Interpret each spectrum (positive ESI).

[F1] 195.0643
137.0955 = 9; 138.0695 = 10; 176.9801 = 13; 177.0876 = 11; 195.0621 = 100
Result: The ion is C8H12NaO4+. Another ion of the same compound would help confirm this. tR 2.6 min.

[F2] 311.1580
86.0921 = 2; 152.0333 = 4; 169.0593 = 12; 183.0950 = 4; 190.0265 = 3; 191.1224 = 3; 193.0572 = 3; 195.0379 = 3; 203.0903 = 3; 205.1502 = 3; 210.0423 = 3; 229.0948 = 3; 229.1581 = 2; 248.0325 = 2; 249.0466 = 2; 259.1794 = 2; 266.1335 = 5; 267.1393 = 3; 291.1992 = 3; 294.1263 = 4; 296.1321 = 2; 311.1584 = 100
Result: The ion is C13H24N2NaO5+. Another ion of the same compound would help confirm this. tR 2.7 min.

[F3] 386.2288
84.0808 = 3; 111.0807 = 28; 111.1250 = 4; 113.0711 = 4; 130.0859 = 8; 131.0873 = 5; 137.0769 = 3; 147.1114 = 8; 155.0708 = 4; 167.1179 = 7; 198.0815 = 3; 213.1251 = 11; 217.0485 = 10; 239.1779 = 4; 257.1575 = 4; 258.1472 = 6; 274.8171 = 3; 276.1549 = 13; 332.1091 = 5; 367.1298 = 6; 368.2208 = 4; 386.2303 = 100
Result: Precursor loses H2O to 368.2208. Small ions: 147.1114 C6H15N2O2+, 84.0808 C5H10N+. Candidate ion formulas, none certain: C18H32N3O6+ (73% of fragment height). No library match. tR 2.6 min.

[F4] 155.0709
81.0686 = 20 (C6H9+ (C2H2O3 lost)); 85.0458 = 22; 85.0645 = 65 (C5H9O+ (C3H2O2 lost)); 95.0456 = 23; 109.0676 = 26; 116.0036 = 11; 127.0747 = 76 (C7H11O2+ (CO lost)); 128.0802 = 10; 136.0110 = 13; 137.0640 = 27; 152.0292 = 16; 155.0719 = 100 (C8H11O3+ precursor)
Result: The ion is C8H11O3+. A better scan would help confirm this. tR 2.6 min.

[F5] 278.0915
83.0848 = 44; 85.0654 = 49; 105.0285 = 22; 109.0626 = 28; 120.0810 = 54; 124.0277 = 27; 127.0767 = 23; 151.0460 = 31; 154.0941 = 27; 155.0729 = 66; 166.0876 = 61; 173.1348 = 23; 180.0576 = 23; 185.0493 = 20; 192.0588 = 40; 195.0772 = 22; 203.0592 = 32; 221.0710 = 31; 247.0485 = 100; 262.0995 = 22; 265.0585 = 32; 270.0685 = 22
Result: Precursor loses CH5N to 247.0485, C2H5NO2 to 203.0592. Small ions: 83.0848 C6H11+. No formula scored well. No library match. tR 2.6 min.

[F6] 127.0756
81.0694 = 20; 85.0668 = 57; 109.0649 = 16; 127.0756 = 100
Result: The ion is C7H11O2+. A better scan would help confirm this. tR 2.5 min.

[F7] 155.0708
85.0649 = 100 (C5H9O+ (C3H2O2 lost)); 86.0606 = 13; 91.0508 = 7; 92.0206 = 16; 95.0753 = 16; 109.0640 = 55 (C7H9O+ (CH2O2 lost)); 110.0692 = 11; 124.9921 = 14; 127.0757 = 73 (C7H11O2+ (CO lost)); 128.0778 = 17; 139.0093 = 12; 143.0057 = 14; 155.0704 = 12 (C8H11O3+ precursor)
Result: The ion is C8H11O3+. A better scan would help confirm this. tR 2.5 min.

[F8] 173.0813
81.0712 = 8 (C6H9+ (C2H4O4 lost)); 85.0636 = 21 (C5H9O+ (C3H4O3 lost)); 86.0699 = 8; 87.9853 = 6; 92.0186 = 8; 95.0462 = 7; 99.0898 = 5; 109.0644 = 16 (C7H9O+ (CH2O2 + H2O lost)); 114.0725 = 6; 122.1221 = 5; 126.9265 = 9; 127.0752 = 100 (C7H11O2+ (CH2O2 lost)); 127.1150 = 7; 128.0801 = 12; 145.0851 = 5 (C7H13O3+ (CO lost)); 154.1184 = 5; 155.0710 = 57 (C8H11O3+ (H2O lost)); 156.0748 = 19; 157.1968 = 4; 173.0784 = 29
Result: Likely formula C8H12O4 ([M+H]+, ion C8H13O4+). A better scan would help confirm this. tR 2.5 min.

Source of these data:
Source: Homo sapiens
Instrument: maXis
Study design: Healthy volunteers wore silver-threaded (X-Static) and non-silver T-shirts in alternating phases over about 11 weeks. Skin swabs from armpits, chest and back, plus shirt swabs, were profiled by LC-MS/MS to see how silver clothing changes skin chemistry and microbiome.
Sample: material: skin swab, armpit; method: reverse phase C18, positive ESI, Maxis Impact II; clinical group: healthy; time: Week 7
Data set: Lululemon clothes study
